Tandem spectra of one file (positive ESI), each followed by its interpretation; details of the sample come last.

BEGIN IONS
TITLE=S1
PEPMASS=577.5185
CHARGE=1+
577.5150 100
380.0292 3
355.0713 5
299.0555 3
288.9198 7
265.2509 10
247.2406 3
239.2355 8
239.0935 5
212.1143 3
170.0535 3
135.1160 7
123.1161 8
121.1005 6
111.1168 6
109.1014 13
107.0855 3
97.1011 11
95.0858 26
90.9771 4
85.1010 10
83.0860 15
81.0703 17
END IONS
Small ions: 95.0858 C7H11+, 83.0860 C6H11+, 81.0703 C6H9+. No formula scored well. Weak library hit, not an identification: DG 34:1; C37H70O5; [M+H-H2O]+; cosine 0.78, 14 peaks. Eluted at 5.2 min. Collision energy 25.

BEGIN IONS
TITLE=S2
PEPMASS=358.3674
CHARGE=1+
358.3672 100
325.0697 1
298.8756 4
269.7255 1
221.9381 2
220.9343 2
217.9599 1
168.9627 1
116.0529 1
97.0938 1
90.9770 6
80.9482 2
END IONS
Best ion formula, uncertain: C22H48NO2+. A better scan would help confirm this. Eluted at 5.2 min. Collision energy 25.

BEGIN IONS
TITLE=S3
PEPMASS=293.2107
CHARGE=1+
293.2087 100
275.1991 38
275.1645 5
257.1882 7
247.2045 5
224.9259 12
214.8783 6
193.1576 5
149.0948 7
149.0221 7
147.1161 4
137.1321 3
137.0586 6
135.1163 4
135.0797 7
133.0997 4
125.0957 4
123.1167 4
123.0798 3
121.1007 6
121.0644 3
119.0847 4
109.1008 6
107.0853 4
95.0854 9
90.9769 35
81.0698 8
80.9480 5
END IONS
Small ions: 109.1008 C8H13+, 95.0854 C7H11+, 81.0698 C6H9+. No formula scored well. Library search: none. Eluted at 5.2 min. Collision energy 25.

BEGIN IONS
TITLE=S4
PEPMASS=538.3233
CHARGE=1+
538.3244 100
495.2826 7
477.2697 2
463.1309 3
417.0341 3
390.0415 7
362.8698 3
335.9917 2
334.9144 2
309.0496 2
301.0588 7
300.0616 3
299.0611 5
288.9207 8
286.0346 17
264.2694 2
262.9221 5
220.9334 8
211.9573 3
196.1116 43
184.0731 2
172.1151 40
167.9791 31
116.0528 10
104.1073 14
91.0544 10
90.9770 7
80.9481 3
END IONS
Small ions: 104.1073 C5H14NO+, 91.0544 C7H7+. Possible markers: 104.1073 (choline), 91.0544 (benzyl or tropylium). No formula scored well. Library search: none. Eluted at 5.2 min. Collision energy 25.

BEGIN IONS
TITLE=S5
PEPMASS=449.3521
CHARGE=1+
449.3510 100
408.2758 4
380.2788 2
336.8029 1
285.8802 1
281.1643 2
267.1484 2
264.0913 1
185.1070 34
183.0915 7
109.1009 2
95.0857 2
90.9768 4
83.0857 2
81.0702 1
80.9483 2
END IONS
Likely the lipid FA 18:1 amide of n-phenyl-1,4-benzenediamine (C30H44N2O, [M+H]+). Eluted at 5.2 min. Collision energy 25.

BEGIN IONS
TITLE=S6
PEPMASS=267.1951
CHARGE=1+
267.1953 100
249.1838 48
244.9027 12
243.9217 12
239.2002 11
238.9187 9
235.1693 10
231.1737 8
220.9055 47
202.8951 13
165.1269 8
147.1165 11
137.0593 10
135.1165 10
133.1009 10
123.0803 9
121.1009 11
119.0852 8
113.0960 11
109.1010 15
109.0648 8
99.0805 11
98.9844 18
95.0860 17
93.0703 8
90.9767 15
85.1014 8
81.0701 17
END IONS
Neutral losses: CO to 239.2002, CH4O to 235.1693, 2 H2O to 231.1737. Ion formula C16H27O3+; adduct and structure open. Eluted at 5.2 min. Collision energy 25.

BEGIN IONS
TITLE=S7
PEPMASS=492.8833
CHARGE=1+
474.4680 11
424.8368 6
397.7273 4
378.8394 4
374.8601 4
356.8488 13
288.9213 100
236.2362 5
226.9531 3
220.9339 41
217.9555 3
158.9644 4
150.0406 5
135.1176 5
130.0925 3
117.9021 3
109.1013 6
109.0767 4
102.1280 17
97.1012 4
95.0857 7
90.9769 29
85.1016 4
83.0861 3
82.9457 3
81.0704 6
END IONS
Likely inorganic or metal-containing ion. Eluted at 5.2 min. Collision energy 25.

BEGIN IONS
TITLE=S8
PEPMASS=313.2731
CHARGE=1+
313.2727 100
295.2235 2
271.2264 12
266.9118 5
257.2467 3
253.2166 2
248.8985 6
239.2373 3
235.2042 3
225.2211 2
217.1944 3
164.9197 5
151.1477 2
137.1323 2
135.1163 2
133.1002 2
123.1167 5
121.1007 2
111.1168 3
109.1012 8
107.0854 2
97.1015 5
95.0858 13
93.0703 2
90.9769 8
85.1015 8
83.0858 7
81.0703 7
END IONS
Neutral losses: C3H6 to 271.2264. A weak lead: MG 16:0, C19H38O4, [M+H-H2O]+. Eluted at 5.2 min. Collision energy 25.

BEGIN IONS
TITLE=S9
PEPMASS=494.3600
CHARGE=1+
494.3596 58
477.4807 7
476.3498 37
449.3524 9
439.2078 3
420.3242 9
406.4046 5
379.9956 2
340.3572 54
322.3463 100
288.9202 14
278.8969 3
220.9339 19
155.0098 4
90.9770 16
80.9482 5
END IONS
Neutral losses: H2O to 476.3498. Likely the lipid LPE O-20:1 (C25H52NO6P, [M+H]+). Eluted at 5.2 min. Collision energy 25.

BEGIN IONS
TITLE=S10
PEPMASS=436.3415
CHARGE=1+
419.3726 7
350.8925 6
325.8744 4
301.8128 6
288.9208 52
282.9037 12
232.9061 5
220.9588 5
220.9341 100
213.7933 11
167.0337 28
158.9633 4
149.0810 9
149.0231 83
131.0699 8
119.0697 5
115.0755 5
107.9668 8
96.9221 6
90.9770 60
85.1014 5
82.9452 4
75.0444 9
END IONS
Ion formula C26H46NO4+; adduct and structure open. Another ion of the same compound would help confirm this. Much of the strong signal is not assigned to this ion. Eluted at 5.2 min. Collision energy 25.

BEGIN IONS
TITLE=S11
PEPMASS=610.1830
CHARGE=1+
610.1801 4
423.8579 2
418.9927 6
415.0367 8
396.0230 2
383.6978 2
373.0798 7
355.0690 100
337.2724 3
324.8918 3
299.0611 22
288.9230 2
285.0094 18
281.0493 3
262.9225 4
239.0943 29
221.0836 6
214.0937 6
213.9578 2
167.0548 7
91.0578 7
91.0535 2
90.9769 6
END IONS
Likely siloxane background ion. Eluted at 5.2 min. Collision energy 25.

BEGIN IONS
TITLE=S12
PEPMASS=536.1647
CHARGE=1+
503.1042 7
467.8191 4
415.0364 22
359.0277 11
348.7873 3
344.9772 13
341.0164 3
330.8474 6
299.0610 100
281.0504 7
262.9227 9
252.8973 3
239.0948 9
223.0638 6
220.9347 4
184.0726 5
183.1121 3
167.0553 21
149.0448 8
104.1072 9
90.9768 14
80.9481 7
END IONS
Likely siloxane background ion. Eluted at 5.2 min. Collision energy 25.

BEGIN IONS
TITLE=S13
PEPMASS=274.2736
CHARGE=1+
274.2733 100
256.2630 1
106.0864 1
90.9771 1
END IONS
Neutral losses: H2O to 256.2630. Ion formula C16H36NO2+; adduct and structure open. Eluted at 5.2 min. Collision energy 25.
Candidates, with the chance of each: 0.30 Palmitic acid, CCCCCCCCCCCCCCCC(=O)O as [M+NH4]+ | 0.06 Lauryldiethanolamine, CCCCCCCCCCCCN(CCO)CCO as [M+H]+ | 0.64 other

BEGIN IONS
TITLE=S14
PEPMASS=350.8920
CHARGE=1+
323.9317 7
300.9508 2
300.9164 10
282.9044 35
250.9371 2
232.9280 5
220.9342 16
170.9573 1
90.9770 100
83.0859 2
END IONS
Likely inorganic or metal-containing ion. Eluted at 5.2 min. Collision energy 25.

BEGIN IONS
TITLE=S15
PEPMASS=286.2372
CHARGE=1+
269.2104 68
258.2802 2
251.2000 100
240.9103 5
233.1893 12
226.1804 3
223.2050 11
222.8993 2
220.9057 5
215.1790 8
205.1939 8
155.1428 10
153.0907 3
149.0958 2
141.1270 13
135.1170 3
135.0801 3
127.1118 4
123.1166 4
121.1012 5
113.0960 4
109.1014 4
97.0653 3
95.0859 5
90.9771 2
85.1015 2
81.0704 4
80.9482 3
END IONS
Neutral losses: NH3 to 269.2104, H2O + NH3 to 251.2000. Ion C16H32NO3+, likely [M+NH4]+ of C16H28O3; structure open. Eluted at 5.2 min. Collision energy 25.

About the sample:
Source: Homo sapiens
Mass spectrometer: ABI Sciex 6600 TripleTOF
Run details: material: Cultured cells; strain: PLC/PRF/5 (PLC) hepatocellular carcinoma cell line; genotype: circLARP2 knockout; chromatography: HILIC; ACQUITY UPLC BEH Amide (100 x 2.1mm,1.7um)
Title: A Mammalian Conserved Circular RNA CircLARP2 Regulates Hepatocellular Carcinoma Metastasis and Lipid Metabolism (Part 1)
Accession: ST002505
